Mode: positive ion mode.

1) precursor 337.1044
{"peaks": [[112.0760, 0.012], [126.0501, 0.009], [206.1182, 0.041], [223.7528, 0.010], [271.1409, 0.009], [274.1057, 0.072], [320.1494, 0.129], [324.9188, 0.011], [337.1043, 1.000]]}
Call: Composition C18H18NaO5+; not identified further. Another ion of the same compound would help confirm this. Elutes at 1.8 min.

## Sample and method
Organism: Homo sapiens
Instrument: Q Exactive
Run type: standard
Extract: ethanol-water (9:1)
Method: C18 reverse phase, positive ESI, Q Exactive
